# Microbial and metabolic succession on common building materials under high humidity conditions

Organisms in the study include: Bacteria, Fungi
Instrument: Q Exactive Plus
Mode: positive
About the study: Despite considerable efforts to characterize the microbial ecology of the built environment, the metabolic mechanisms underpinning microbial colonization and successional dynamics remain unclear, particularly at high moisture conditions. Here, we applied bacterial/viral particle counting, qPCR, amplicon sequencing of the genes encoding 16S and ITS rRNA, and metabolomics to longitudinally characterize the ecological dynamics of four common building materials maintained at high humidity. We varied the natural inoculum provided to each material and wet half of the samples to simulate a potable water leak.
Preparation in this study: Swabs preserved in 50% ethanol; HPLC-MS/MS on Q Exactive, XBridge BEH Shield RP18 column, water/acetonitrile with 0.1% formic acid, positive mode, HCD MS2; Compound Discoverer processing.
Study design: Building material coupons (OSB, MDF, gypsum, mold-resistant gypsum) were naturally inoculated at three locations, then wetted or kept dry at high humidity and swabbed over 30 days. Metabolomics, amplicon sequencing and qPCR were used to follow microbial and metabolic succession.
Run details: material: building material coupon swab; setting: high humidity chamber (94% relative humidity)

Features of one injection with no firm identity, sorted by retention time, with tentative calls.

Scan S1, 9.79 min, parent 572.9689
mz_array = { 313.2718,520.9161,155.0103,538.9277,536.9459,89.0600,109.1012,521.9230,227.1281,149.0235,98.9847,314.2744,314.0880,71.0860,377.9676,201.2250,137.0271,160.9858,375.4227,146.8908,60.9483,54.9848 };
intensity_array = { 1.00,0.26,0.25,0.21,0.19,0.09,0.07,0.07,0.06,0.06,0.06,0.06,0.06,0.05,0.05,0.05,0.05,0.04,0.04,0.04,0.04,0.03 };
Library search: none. Formula: undetermined. By mass alone: 109.1012 C8H13+, 89.0600 C4H9O2+.

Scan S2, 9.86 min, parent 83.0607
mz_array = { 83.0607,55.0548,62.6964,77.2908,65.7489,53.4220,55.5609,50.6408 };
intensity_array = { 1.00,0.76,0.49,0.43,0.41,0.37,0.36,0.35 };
The ion is C4H7N2+. A better scan would help confirm this.

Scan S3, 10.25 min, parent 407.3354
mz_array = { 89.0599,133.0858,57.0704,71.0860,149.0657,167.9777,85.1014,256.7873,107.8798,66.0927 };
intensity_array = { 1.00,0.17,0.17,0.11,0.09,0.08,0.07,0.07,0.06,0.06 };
label = ["","","C4H9+","C5H11+","","","C6H13+","","",""]
Likely Laureth-5, CCCCCCCCCCCCOCCOCCOCCOCCOCCO or a close isomer (C22H46O6, [M+H]+). Class: Organooxygen compounds. Confidence 0.87.
Structure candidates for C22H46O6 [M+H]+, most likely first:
- 0.87 Laureth-5, CCCCCCCCCCCCOCCOCCOCCOCCOCCO
- 0.13 other

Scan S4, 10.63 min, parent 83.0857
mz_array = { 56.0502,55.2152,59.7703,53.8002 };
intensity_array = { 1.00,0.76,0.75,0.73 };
Best ion formula, uncertain: C6H11+. May be an in-source fragment.

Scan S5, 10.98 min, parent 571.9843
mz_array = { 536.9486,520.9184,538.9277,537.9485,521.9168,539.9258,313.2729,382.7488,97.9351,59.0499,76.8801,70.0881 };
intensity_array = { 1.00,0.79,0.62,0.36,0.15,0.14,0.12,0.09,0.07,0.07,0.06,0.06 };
Reads as inorganic or metal-containing ion. Confidence 0.65.

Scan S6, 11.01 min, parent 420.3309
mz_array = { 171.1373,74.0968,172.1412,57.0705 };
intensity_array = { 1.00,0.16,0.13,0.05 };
label = ["C10H19O2+","","","C4H9+"]
Tentatively Triethylene glycol bis(2-ethylhexanoate), CCCCC(CC)C(=O)OCCOCCOCCOC(=O)C(CC)CCCC (C22H42O6, [M+NH4]+). Confidence 0.59.
Structure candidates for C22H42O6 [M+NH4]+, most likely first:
- 0.59 Triethylene glycol bis(2-ethylhexanoate), CCCCC(CC)C(=O)OCCOCCOCCOC(=O)C(CC)CCCC
- 0.41 other

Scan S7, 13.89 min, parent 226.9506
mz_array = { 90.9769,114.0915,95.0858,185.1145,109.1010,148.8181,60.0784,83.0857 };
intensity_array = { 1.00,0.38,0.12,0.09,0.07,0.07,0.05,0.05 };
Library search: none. Formula: undetermined.

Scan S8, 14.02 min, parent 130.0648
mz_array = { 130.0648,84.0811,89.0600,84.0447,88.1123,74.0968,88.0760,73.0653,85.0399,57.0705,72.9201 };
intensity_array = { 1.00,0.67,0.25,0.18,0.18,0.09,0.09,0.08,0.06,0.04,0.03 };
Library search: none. Formula: undetermined. By mass alone: 73.0653 C4H9O+, 57.0705 C4H9+.

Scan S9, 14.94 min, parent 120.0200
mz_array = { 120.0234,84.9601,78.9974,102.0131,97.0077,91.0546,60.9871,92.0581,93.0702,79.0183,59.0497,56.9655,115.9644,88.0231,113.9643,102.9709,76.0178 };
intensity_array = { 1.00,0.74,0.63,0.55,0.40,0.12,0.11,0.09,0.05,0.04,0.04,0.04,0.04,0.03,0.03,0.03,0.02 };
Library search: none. Formula: undetermined. By mass alone: 79.0183 C5H3O+, 59.0497 C3H7O+.
